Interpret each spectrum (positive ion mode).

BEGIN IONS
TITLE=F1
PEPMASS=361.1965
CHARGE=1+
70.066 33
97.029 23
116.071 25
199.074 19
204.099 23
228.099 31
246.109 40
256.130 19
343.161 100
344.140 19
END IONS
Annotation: Low-mass fragments fit 116.071 C5H10NO2+, 97.029 C5H5O2+, 70.066 C4H8N+. Eluted at 2.4 min.

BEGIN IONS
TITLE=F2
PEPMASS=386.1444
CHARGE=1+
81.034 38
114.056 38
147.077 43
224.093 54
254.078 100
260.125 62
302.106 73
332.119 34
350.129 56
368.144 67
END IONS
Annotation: Precursor loses C6H10O5 to 224.093. Low-mass fragments fit 147.077 C5H11N2O3+, 114.056 C5H8NO2+, 81.034 C5H5O+. Eluted at 2.4 min.

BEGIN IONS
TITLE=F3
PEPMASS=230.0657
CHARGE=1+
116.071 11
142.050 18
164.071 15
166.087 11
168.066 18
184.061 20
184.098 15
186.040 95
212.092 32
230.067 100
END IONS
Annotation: Ion C9H12NO6+, likely [M+H]+ of C9H11NO6; structure open. A better scan would help confirm this. Eluted at 2.4 min.
Candidates for C9H11NO6 [M+H]+, with the chance of each: O=C(O)C=CC(=O)N1CC(O)CC1C(=O)O (in silico), p=10% | 6-amino-4-[(Z)-2-hydroxyethenyl]-2-oxohept-3-enedioic acid, NC(CC(C=CO)=CC(=O)C(=O)O)C(=O)O, p=3% | not listed, p=87%
Assigned peaks: 116.071 C5H10NO2+ (C4H2O4 lost) | 142.050 C6H8NO3+ (C3H4O3 lost) | 168.066 C8H10NO3+ (CH2O3 lost) | 184.061 C8H10NO4+ (CH2O2 lost) | 186.040 C7H8NO5+ (C2H4O lost) | 230.067 C9H12NO6+ (precursor)

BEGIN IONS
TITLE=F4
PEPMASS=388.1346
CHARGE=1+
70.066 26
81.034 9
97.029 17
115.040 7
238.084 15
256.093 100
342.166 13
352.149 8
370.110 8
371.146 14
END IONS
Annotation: Tentative composition C15H22N3O9+. Eluted at 2.3 min.
Assigned peaks: 70.066 C4H8N+ | 81.034 C5H5O+ | 97.029 C5H5O2+ | 115.040 C5H7O3+ | 238.084 C10H12N3O4+ (C5H10O5 lost) | 256.093 C10H14N3O5+ (C5H8O4 lost)

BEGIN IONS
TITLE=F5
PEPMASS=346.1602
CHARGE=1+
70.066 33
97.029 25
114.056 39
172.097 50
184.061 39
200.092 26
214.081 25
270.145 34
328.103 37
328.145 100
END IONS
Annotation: Low-mass fragments fit 172.097 C8H14NO3+, 114.056 C5H8NO2+, 97.029 C5H5O2+, 70.066 C4H8N+. Eluted at 2.4 min.

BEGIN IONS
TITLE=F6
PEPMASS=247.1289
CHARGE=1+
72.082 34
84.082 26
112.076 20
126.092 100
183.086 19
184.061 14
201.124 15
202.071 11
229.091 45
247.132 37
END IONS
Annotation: Ion C10H19N2O5+, likely [M+H]+ of C10H18N2O5; structure open. Likely class: Carboxylic acids and derivatives. Eluted at 2.3 min.
Assigned peaks: 72.082 C4H10N+ (C6H9NO5 lost) | 84.082 C5H10N+ (C5H9NO5 lost) | 112.076 C6H10NO+ (C4H9NO4 lost) | 126.092 C7H12NO+ (C3H7NO4 lost) | 184.061 C8H10NO4+ (C2H9NO lost) | 201.124 C9H17N2O3+ (CH2O2 lost) | 202.071 C8H12NO5+ (C2H7N lost) | 247.132 C10H19N2O5+ (precursor)

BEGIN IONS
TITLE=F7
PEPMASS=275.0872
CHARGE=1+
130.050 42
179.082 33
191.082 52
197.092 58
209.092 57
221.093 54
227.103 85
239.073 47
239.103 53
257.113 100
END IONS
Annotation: Low-mass fragments fit 130.050 C5H8NO3+. Eluted at 2.4 min.

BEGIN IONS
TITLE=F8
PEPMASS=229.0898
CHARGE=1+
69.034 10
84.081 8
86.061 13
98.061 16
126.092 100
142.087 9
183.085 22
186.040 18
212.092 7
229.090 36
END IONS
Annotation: Precursor loses CH2O2 to 183.085. Low-mass fragments fit 69.034 C4H5O+. Eluted at 2.4 min.

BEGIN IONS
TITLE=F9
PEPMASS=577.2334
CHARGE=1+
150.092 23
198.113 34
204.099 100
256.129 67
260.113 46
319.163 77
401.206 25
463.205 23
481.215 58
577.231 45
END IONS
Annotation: Low-mass fragments fit 150.092 C9H12NO+. Eluted at 2.3 min.

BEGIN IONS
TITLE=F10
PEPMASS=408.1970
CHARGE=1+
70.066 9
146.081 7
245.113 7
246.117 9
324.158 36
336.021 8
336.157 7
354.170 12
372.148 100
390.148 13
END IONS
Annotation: Tentative composition C16H30N3O9+. This ion alone may not settle the call. Much of the strong signal is not assigned to this ion. Eluted at 2.4 min.

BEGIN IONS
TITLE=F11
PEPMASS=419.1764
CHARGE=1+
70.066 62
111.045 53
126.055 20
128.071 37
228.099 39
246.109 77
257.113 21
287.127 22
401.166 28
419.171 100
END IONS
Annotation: Low-mass fragments fit 128.071 C6H10NO2+, 126.055 C6H8NO2+, 111.045 C6H7O2+, 70.066 C4H8N+. Candidate ion formulas, none certain: C16H27N4O9+ 0.08. Eluted at 2.3 min.

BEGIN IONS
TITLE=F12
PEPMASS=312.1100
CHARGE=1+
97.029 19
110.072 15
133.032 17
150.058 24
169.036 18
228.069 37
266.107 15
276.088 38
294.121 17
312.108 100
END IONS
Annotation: Precursor loses CH2O2 to 266.107, C6H10O5 to 150.058. Low-mass fragments fit 110.072 C5H8N3+, 97.029 C5H5O2+. Eluted at 2.4 min.

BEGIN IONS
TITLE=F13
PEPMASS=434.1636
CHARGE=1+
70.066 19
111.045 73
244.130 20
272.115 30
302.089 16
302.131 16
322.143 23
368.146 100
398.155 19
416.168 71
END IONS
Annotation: Ion formula C16H29NNaO11+; adduct and structure open. This ion alone may not settle the call. Eluted at 2.4 min.

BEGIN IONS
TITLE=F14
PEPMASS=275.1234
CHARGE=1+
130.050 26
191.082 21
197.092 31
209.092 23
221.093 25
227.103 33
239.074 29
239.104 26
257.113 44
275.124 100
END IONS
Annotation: Ion C11H19N2O6+, likely [M+H]+ of C11H18N2O6; structure open. Eluted at 2.4 min.
Assigned peaks: 130.050 C5H8NO3+ (C6H11NO3 lost) | 191.082 C10H11N2O2+ (CH8O4 lost) | 197.092 C9H13N2O3+ (C2H6O3 lost) | 209.092 C10H13N2O3+ (CH6O3 lost) | 221.093 C11H13N2O3+ (3 H2O lost) | 227.103 C10H15N2O4+ (CH4O2 lost) | 239.104 C11H15N2O4+ (2 H2O lost) | 275.124 C11H19N2O6+ (precursor)

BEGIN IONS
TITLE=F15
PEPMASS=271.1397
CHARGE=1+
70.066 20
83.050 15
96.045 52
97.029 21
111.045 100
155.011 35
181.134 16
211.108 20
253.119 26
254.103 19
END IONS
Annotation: Low-mass fragments fit 96.045 C5H6NO+, 70.066 C4H8N+. Eluted at 2.4 min.

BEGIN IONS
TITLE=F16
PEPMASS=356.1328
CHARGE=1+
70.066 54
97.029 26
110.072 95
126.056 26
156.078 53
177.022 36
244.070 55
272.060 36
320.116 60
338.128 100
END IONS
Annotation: Low-mass fragments fit 156.078 C6H10N3O2+, 126.056 C6H8NO2+, 110.072 C5H8N3+, 97.029 C5H5O2+, 70.066 C4H8N+. Eluted at 2.3 min.

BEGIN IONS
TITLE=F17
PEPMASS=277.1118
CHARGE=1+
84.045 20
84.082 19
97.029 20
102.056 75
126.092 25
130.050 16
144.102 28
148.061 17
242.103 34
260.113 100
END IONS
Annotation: Low-mass fragments fit 148.061 C5H10NO4+, 97.029 C5H5O2+, 84.082 C5H10N+, 84.045 C4H6NO+. Eluted at 2.4 min.

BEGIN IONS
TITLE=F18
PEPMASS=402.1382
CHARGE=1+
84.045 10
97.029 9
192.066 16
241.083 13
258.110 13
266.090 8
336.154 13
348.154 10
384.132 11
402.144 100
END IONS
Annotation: Low-mass fragments fit 97.029 C5H5O2+, 84.045 C4H6NO+. Eluted at 2.3 min.

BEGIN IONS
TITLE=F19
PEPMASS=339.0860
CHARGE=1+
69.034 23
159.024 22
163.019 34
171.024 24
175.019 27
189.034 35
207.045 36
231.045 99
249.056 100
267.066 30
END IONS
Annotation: Precursor loses C5H8O4 to 207.045, C6H12O6 to 159.024. Low-mass fragments fit 69.034 C4H5O+. Eluted at 2.3 min.

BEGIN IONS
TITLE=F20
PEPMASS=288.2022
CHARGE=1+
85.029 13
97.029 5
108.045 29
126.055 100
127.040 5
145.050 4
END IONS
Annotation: Low-mass fragments fit 85.029 C4H5O2+. Eluted at 2.4 min.

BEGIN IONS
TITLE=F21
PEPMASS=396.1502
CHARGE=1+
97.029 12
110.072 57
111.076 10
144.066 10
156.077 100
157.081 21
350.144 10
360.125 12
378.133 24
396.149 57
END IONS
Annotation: Low-mass fragments fit 156.077 C6H10N3O2+, 144.066 C6H10NO3+, 110.072 C5H8N3+, 97.029 C5H5O2+. Eluted at 2.3 min.

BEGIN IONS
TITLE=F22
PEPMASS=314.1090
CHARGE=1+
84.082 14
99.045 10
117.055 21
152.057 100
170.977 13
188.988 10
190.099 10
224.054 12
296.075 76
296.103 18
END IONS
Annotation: Precursor loses C6H10O5 to 152.057. Low-mass fragments fit 117.055 C5H9O3+, 99.045 C5H7O2+, 84.082 C5H10N+. Eluted at 2.3 min.

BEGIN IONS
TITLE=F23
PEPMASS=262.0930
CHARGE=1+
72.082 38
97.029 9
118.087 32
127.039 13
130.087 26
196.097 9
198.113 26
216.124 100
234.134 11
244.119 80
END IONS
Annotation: Low-mass fragments fit 130.087 C6H12NO2+, 127.039 C6H7O3+, 118.087 C5H12NO2+, 97.029 C5H5O2+, 72.082 C4H10N+. Eluted at 2.4 min.

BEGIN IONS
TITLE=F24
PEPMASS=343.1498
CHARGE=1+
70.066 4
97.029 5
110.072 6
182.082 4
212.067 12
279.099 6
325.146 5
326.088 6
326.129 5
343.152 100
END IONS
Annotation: Tentative composition C15H23N2O7+. The call may need more than this one scan. Eluted at 2.3 min.
Assigned peaks: 70.066 C4H8N+ | 97.029 C5H5O2+ | 182.082 C9H12NO3+ (C6H11NO4 lost) | 279.099 C13H15N2O5+ (C2H8O2 lost) | 343.152 C15H23N2O7+ (precursor)

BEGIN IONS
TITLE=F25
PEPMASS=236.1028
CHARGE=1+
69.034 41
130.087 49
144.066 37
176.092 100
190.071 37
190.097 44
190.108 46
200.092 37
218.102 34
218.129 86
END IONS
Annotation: Precursor loses CH2O2 to 190.097. Low-mass fragments fit 144.066 C6H10NO3+, 130.087 C6H12NO2+, 69.034 C4H5O+. Eluted at 2.4 min.

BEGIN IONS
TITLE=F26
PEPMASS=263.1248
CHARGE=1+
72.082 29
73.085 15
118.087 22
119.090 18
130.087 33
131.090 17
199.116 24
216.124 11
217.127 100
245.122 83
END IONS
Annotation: Low-mass fragments fit 130.087 C6H12NO2+, 118.087 C5H12NO2+, 72.082 C4H10N+. Eluted at 2.4 min.

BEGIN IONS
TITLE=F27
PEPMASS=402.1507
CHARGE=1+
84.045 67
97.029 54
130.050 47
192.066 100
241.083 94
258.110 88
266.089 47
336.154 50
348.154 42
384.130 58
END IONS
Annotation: Candidate ion formulas, none certain: C16H24N3O9+ 0.51. Under C16H24N3O9+: assigned ions: 266.089 C9H16NO8+, 258.110 C10H16N3O5+, 241.083 C10H13N2O5+, 192.066 C10H10NO3+, 130.050 C5H8NO3+, 97.029 C5H5O2+, 84.045 C4H6NO+. Eluted at 2.4 min.

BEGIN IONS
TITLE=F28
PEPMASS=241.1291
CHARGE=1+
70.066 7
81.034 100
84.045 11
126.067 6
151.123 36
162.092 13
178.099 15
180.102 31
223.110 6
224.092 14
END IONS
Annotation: Candidate ion formulas, none certain: C10H17N4O3+ 0.66. If right, neutral C10H16N4O3, [M+H]+. Under C10H17N4O3+: fragments: 178.099 C9H12N3O+, 151.123 C9H15N2+, 126.067 C5H8N3O+, 84.045 C4H6NO+, 81.034 C5H5O+, 70.066 C4H8N+. Eluted at 2.3 min.

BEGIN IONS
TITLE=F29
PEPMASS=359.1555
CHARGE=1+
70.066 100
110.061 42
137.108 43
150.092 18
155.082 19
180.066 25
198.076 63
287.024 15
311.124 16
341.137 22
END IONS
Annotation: Tentative composition C14H23N4O7+. This ion alone may not settle the call. Eluted at 2.4 min.
Assigned peaks: 70.066 C4H8N+ | 110.061 C6H8NO+ | 137.108 C8H13N2+ | 150.092 C9H12NO+ | 155.082 C7H11N2O2+ | 180.066 C9H10NO3+ (C5H13N3O4 lost) | 198.076 C9H12NO4+ (C5H11N3O3 lost)

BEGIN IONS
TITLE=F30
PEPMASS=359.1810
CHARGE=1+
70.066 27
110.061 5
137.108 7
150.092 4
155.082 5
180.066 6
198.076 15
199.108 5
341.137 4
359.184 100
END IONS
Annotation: Candidate ion formulas, none certain: C16H27N2O7+ 0.53. Under C16H27N2O7+: fragment formulas: 199.108 C9H15N2O3+, 198.076 C9H12NO4+, 180.066 C9H10NO3+, 155.082 C7H11N2O2+, 150.092 C9H12NO+, 137.108 C8H13N2+, 110.061 C6H8NO+, 70.066 C4H8N+. Eluted at 2.4 min.

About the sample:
Source given for the study: cereal vinegar sediment (food)
MS platform: Q Exactive HF-X
Run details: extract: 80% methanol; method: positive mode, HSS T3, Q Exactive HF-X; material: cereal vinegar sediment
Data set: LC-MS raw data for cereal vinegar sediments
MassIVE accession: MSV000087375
